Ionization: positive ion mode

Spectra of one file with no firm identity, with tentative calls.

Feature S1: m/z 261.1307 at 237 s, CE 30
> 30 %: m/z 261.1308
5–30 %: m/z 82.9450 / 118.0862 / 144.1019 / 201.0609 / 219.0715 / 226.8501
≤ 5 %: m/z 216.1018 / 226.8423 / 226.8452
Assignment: Low-mass fragments fit 144.1019 C7H14NO2+, 118.0862 C5H12NO2+. Formula: undetermined. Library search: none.

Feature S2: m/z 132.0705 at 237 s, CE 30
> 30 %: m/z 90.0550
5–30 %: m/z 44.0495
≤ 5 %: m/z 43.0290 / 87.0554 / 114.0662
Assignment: Formula: undetermined. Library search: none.

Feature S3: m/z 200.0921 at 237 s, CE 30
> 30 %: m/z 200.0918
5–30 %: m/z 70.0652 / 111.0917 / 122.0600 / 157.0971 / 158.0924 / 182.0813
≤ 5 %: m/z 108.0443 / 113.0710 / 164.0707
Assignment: Precursor loses H2O to 182.0813, 2 H2O to 164.0707. Low-mass fragments fit 158.0924 C6H12N3O2+, 122.0600 C7H8NO+, 108.0443 C6H6NO+, 70.0652 C4H8N+. Possible markers: 70.0652 (proline immonium). Formula: undetermined. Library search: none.

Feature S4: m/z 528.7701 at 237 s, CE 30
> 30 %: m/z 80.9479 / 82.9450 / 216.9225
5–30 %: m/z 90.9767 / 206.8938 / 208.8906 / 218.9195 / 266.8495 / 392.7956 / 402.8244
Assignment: Reads as inorganic or metal-containing ion. Estimated probability 0.80.

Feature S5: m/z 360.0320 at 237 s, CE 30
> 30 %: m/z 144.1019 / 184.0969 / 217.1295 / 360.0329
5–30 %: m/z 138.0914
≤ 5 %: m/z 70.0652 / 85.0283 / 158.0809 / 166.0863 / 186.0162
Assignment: Low-mass fragments fit 144.1019 C7H14NO2+, 138.0914 C8H12NO+. Formula: undetermined. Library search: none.

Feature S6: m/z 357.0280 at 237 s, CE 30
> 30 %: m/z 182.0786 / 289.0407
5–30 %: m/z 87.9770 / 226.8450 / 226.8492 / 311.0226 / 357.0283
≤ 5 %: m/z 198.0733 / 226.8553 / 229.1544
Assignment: Precursor loses CH2O2 to 311.0226. Candidate ion formulas, none certain: C9H18NaO9S2+ (61% of fragment height). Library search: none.

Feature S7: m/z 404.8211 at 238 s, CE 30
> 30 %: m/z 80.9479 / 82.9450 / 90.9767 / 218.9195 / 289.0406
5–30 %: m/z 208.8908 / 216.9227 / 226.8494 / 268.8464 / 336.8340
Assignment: Reads as inorganic or metal-containing ion. Estimated probability 0.80.

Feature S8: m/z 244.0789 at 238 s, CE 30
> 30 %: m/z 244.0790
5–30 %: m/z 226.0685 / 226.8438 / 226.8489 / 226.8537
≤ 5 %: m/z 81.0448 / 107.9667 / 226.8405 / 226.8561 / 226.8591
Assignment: Ion C8H15NNaO6+, likely [M+Na]+ of C8H15NO6; structure open.

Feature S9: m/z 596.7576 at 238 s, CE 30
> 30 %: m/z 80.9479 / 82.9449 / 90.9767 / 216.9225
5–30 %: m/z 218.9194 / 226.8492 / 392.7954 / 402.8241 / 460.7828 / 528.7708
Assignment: Reads as inorganic or metal-containing ion. Estimated probability 0.80.

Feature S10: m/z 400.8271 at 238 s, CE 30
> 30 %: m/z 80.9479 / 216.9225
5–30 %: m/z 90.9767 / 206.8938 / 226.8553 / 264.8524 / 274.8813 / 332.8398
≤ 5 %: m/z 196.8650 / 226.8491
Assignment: Reads as inorganic or metal-containing ion. Estimated probability 0.80.

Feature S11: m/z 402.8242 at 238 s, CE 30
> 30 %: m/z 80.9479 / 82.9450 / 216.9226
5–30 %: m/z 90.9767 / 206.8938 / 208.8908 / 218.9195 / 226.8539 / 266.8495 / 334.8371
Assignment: Reads as inorganic or metal-containing ion. Estimated probability 0.80.

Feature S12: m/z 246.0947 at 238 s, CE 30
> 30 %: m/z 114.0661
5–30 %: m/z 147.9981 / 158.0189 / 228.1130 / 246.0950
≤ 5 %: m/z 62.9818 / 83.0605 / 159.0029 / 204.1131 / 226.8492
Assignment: The ion is C8H17NNaO6+. This ion alone may not settle the call.

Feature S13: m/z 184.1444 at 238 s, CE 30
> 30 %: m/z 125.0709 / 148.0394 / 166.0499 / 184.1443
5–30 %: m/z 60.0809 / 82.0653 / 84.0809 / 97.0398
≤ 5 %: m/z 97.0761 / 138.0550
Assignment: Ion formula probably C9H18N3O+.

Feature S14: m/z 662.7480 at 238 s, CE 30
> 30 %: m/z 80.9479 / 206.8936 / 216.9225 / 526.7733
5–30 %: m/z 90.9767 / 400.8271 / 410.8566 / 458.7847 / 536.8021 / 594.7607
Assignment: Reads as inorganic or metal-containing ion. Estimated probability 0.65.

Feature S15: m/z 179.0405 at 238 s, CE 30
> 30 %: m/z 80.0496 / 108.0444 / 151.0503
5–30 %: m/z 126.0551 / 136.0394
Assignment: Low-mass fragments fit 108.0444 C6H6NO+. Formula: undetermined. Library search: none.

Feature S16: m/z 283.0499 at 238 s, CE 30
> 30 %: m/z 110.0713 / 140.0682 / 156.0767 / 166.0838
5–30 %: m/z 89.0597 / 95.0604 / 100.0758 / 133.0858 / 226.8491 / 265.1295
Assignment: Low-mass fragments fit 156.0767 C6H10N3O2+, 133.0858 C6H13O3+, 110.0713 C5H8N3+, 95.0604 C5H7N2+, 89.0597 C4H9O2+. Possible markers: 110.0713 (histidine immonium). Formula: undetermined. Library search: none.

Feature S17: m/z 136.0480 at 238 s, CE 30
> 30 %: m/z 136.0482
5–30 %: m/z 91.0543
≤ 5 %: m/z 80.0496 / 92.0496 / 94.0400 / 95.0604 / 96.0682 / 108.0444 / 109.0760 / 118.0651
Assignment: Low-mass fragments fit 94.0400 C4H4N3+. Formula: undetermined. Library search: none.

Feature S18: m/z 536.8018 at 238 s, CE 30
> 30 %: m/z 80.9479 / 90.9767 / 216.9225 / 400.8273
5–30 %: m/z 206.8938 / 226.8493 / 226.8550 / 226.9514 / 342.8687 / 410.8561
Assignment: Reads as inorganic or metal-containing ion. Estimated probability 0.80.

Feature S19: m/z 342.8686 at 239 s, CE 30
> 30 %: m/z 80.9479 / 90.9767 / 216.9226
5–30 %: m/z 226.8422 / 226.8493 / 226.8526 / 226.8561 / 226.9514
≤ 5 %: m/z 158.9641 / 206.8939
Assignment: Reads as inorganic or metal-containing ion. Estimated probability 0.80.

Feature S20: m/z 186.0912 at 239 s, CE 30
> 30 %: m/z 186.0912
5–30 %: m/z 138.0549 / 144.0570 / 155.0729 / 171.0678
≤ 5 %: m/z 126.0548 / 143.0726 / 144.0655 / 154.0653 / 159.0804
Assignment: Ion C12H12NO+, likely [M+H]+ of C12H11NO; structure open. Estimated probability 0.86.
Peak assignments: 186.0912 precursor; 171.0678 C11H9NO+•; 159.0804 C11H11O+ (HCN lost); 155.0729 C11H9N+•; 154.0653 C11H8N+ (CH4O lost); 144.0570 C10H8O+•; 143.0726 C10H9N+•

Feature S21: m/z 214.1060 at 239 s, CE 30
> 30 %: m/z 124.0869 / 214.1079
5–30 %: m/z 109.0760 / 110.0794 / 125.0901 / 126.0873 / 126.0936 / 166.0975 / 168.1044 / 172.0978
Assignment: Low-mass fragments fit 166.0975 C8H12N3O+, 124.0869 C6H10N3+, 109.0760 C6H9N2+. Formula: undetermined. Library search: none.

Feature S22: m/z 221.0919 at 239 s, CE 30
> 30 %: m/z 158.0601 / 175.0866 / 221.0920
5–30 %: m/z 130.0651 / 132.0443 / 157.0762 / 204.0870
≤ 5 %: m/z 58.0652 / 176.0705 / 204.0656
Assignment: [M+H]+ of C11H12N2O3; best candidate, uncertain: Oxindolylalanine, NC(CC1C(=O)Nc2ccccc21)C(=O)O. Likely class: Indoles and derivatives. Estimated probability 0.64.
Ranked candidates for C11H12N2O3 [M+H]+: Oxindolylalanine, NC(CC1C(=O)Nc2ccccc21)C(=O)O, p=0.64; O=C(O)C1CC2c3ccccc3NOC2N1, p=0.04; 2-(3-amino-2-oxo-3,4-dihydro-1H-quinolin-4-yl)acetic acid, NC1C(=O)Nc2ccccc2C1CC(=O)O, p=0.04; O=C(O)C1CC2(O)c3ccccc3NC2N1, p=0.03; not listed, p=0.25
Peak assignments: 221.0920 precursor; 204.0656 C11H10NO3+ (NH3 lost); 175.0866 C10H11N2O+ (CH2O2 lost); 158.0601 C10H8NO+ (CH5NO2 lost); 157.0762 C10H9N2+ (CH2O2 + H2O lost); 132.0443 C8H6NO+ (C3H7NO2 lost); 130.0651 C9H8N+ (C2H5NO3 lost); 58.0652 C3H8N+ (C8H5NO3 lost)

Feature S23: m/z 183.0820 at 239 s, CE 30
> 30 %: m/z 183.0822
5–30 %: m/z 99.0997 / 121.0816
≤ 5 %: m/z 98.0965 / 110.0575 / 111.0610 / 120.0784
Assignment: Ion formula probably C7H13NNaO3+. The selected precursor is its M+1 isotope peak.

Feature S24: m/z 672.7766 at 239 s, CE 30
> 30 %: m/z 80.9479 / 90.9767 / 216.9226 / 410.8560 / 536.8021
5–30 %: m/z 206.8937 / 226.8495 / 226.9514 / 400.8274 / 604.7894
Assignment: Reads as inorganic or metal-containing ion. Estimated probability 0.80.

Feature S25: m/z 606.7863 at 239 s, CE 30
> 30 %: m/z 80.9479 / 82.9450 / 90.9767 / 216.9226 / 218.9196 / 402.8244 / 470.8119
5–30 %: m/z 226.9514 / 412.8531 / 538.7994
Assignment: Reads as inorganic or metal-containing ion. Estimated probability 0.80.

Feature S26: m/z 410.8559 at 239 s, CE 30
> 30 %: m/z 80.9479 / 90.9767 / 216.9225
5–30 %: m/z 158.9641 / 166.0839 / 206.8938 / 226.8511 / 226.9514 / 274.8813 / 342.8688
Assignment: Reads as inorganic or metal-containing ion. Estimated probability 0.80.

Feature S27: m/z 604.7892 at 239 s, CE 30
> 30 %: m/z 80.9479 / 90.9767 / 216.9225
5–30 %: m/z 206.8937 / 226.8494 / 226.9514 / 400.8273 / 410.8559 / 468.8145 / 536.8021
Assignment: Reads as inorganic or metal-containing ion. Estimated probability 0.80.

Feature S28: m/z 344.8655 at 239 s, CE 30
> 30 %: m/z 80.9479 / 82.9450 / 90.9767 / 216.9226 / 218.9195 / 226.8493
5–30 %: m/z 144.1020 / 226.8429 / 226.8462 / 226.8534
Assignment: Reads as inorganic or metal-containing ion. Estimated probability 0.80.

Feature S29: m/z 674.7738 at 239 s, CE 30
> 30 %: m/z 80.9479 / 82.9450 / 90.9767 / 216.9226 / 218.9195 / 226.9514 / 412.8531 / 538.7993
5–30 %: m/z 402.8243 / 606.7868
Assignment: Reads as inorganic or metal-containing ion. Estimated probability 0.80.

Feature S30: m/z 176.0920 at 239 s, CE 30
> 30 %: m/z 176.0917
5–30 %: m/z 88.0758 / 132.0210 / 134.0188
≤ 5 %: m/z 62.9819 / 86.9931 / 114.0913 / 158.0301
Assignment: The ion is C7H14NO4+. This scan alone may not settle the call.

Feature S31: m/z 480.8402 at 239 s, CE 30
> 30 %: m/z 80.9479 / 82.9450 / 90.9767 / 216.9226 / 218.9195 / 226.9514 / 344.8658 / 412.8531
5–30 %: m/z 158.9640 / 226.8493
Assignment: Reads as inorganic or metal-containing ion. Estimated probability 0.80.

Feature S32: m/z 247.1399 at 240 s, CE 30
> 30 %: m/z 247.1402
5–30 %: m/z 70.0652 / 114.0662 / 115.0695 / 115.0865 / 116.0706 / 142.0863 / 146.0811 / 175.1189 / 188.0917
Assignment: Ion C9H19N4O4+, likely [M+H]+ of C9H18N4O4; structure open. This scan alone may not settle the call. Estimated probability 0.75.
Peak assignments: 247.1402 precursor; 188.0917 C8H14NO4+ (CH5N3 lost); 175.1189 C6H15N4O2+ (C3H4O2 lost); 146.0811 C6H12NO3+ (C3H7N3O lost); 142.0863 C7H12NO2+ (C2H7N3O2 lost); 116.0706 C5H10NO2+ (C4H9N3O2 lost); 115.0865 C5H11N2O+ (C4H8N2O3 lost); 114.0662 C4H8N3O+ (C5H11NO3 lost); 70.0652 C4H8N+ (C5H11N3O4 lost)

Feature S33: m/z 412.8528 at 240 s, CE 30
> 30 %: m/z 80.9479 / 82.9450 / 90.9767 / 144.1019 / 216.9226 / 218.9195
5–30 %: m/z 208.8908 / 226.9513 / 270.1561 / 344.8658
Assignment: Reads as inorganic or metal-containing ion. Estimated probability 0.80.

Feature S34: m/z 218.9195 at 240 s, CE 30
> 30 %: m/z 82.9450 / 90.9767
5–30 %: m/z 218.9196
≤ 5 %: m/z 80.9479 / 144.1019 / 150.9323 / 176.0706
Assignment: Ion formula probably C3HCl2F3NaO2+. Estimated probability 0.58.
Ranked candidates for C3HCl2F3O2 [M+Na]+: dichloromethyl 2,2,2-trifluoroacetate, O=C(OC(Cl)Cl)C(F)(F)F, p=0.36; not listed, p=0.64
Peak assignments: 218.9196 precursor; 82.9450 CHCl2+ (C2F3NaO2 lost)
